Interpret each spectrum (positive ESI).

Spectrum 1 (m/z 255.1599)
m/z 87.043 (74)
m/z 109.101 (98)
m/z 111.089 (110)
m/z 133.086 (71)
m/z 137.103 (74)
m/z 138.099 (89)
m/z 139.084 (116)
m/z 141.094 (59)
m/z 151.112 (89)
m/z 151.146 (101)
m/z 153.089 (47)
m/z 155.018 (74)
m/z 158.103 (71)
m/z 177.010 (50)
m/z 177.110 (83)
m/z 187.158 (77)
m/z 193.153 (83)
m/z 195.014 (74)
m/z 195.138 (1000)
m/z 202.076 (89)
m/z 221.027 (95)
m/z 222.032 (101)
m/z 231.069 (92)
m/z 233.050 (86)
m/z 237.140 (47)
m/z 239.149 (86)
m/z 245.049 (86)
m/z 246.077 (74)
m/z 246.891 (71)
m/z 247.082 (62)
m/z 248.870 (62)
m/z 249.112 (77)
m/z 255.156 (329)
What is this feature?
The ion is C14H23O4+. This scan alone may not settle the call. Confidence 0.92. Retention time: 280 s.
Assigned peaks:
87.043: C4H7O2+
109.101: C8H13+
151.112: C10H15O+
195.138: C12H19O2+ loss of C2H4O2
255.156: precursor

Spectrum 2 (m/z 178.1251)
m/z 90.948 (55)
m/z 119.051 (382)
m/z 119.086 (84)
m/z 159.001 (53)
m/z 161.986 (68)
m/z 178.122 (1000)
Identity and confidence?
Precursor loses C3H9N to 119.051. Low-mass fragments fit 119.086 C9H11+. Candidate ion formulas, none certain: C8H20NOS+ (38% of fragment height). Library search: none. Retention time: 302 s.

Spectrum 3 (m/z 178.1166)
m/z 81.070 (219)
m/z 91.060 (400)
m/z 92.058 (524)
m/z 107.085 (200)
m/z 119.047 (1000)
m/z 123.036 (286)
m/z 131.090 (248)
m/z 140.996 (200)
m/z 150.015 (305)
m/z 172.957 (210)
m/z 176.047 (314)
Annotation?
Formula: undetermined. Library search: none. Retention time: 332 s.

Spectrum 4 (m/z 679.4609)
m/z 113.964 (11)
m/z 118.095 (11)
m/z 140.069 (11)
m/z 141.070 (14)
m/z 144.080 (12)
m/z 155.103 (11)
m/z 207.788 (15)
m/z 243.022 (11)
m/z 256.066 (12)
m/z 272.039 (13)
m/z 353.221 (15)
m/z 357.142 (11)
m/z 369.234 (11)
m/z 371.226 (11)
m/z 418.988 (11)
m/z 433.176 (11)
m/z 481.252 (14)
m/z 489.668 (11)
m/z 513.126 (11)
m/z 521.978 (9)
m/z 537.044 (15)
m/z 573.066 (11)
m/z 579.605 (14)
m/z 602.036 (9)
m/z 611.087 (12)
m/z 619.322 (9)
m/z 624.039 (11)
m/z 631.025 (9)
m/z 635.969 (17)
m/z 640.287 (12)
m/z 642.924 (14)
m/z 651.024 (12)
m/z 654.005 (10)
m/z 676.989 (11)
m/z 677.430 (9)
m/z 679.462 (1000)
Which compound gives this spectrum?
Ion formula probably C33H68NaO12+. This ion alone may not settle the call. Retention time: 324 s.

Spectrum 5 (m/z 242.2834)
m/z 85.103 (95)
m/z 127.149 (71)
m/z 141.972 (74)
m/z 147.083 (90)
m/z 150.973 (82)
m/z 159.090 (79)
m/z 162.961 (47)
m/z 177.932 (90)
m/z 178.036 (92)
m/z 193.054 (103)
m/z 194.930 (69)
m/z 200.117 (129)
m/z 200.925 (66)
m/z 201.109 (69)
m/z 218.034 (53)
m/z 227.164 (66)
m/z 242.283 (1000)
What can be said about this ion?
Ion formula probably C16H36N+. Retention time: 321 s.

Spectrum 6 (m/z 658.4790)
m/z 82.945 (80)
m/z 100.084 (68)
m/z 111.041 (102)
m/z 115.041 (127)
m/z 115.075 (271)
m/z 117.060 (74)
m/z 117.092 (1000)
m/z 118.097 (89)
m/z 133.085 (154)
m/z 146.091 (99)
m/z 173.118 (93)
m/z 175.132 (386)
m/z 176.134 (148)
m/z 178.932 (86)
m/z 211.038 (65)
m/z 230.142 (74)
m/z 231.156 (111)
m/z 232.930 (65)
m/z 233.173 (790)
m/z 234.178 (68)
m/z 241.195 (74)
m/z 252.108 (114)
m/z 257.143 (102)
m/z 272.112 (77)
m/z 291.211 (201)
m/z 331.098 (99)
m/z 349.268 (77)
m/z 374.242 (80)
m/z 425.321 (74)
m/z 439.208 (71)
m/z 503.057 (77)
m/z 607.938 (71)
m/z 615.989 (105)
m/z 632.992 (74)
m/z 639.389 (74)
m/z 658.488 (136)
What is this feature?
Low-mass fragments fit 173.118 C9H17O3+, 115.075 C6H11O2+. Formula: undetermined. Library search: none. Retention time: 326 s.

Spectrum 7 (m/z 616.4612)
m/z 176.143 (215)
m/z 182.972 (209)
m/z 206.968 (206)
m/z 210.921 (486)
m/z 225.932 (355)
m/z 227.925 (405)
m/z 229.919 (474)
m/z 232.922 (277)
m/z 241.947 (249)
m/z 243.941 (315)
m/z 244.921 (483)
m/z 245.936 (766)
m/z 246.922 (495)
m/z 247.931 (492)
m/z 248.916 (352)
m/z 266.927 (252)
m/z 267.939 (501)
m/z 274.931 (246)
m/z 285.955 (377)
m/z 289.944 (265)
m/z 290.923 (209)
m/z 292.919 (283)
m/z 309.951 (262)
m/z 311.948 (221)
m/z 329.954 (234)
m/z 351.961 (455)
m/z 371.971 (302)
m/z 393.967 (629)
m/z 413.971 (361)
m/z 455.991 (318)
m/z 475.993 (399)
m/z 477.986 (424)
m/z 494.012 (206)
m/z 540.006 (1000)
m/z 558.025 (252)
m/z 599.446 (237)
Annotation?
Ion formula probably C30H66NO11+. This scan alone may not settle the call. Much of the strong signal is not assigned to this ion. Retention time: 309 s.

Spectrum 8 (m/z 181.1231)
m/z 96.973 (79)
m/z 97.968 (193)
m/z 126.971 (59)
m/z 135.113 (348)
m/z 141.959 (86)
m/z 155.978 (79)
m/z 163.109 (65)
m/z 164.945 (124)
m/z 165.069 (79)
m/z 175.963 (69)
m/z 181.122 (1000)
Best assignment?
The ion is C11H17O2+. This scan alone may not settle the call. Retention time: 261 s.

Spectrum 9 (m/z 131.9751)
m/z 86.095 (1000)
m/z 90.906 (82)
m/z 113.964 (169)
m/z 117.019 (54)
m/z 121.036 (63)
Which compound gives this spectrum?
Likely inorganic or metal-containing ion. This scan alone may not settle the call. Confidence 0.58. Retention time: 318 s.

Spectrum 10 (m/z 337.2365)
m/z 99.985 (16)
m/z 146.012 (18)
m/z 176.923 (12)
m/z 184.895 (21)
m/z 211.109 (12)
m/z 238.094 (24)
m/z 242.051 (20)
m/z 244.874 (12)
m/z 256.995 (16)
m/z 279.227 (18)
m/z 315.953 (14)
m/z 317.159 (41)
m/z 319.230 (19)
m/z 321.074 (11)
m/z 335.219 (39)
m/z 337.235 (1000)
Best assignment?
The ion is C20H33O4+. This scan alone may not settle the call. Retention time: 336 s.

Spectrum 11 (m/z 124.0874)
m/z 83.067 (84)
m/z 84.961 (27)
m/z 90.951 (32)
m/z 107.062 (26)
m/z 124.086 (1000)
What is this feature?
Likely formula C6H9N3 ([M+H]+, ion C6H10N3+). Retention time: 329 s.

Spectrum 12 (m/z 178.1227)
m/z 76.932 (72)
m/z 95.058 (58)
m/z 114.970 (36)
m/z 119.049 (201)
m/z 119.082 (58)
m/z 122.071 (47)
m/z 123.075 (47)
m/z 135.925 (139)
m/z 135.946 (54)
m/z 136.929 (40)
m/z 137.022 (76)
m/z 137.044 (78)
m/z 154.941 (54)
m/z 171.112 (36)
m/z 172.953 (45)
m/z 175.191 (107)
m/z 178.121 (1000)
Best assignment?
Ion formula probably C11H16NO+. Retention time: 316 s.

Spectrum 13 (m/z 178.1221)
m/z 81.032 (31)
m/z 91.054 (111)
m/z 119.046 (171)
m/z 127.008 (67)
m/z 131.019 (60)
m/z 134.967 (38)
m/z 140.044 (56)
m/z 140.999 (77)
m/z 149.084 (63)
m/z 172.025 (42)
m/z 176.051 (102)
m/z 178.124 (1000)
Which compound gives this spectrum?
Likely formula C11H15NO ([M+H]+, ion C11H16NO+). Retention time: 284 s.

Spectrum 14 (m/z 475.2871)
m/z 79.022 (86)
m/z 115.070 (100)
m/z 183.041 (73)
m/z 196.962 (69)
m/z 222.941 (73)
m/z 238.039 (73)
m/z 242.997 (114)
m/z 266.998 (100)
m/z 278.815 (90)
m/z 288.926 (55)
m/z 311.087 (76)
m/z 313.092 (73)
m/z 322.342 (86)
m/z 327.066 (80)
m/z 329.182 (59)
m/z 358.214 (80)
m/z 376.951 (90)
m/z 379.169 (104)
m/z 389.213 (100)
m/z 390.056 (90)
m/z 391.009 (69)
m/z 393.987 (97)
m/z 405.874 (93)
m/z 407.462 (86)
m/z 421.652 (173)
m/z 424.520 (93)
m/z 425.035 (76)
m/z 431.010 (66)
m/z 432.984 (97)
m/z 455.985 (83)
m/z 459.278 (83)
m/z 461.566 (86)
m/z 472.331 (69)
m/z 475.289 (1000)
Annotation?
Ion formula probably C28H43O4S+. This scan alone may not settle the call. Retention time: 289 s.

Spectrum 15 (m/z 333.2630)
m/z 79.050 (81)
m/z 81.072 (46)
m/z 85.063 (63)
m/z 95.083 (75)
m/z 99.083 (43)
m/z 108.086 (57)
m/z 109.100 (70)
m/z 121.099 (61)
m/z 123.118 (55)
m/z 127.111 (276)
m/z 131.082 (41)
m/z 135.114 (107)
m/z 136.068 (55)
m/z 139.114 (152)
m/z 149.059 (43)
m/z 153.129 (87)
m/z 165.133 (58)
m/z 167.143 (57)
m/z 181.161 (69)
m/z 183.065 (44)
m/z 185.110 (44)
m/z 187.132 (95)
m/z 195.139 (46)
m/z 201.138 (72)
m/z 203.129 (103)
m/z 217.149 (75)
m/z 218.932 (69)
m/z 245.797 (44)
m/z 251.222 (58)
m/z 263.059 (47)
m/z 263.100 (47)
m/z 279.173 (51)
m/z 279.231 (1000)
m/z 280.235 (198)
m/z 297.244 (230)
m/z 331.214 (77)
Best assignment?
Likely formula C18H36O5 ([M+H]+, ion C18H37O5+). Class: Fatty Acyls. Confidence 0.83. Retention time: 296 s.
Assigned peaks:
109.100: C8H13+
127.111: C8H15O+
167.143: C11H19O+
187.132: C10H19O3+
279.231: C18H31O2+ loss of 3 H2O

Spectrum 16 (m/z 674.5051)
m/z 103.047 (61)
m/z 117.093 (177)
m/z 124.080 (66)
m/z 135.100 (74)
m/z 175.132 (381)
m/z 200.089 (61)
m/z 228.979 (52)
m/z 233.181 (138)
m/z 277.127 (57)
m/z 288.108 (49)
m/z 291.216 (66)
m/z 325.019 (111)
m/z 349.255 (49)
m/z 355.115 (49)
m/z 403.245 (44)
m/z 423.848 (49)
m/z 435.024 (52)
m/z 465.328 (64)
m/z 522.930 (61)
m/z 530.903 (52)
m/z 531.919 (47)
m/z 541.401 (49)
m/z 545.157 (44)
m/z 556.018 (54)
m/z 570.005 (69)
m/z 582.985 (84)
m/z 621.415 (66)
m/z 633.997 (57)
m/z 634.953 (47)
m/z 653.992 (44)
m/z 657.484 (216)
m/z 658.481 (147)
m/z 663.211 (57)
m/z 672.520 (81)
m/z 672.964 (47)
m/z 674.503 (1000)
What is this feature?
Ion formula probably C33H72NO12+. This scan alone may not settle the call. Retention time: 325 s.

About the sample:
Acquired on: maXis
Study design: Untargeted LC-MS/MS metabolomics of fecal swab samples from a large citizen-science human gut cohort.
Run details: run type: blank
Project: AmericanGut3K dataset
Keywords: Fecal
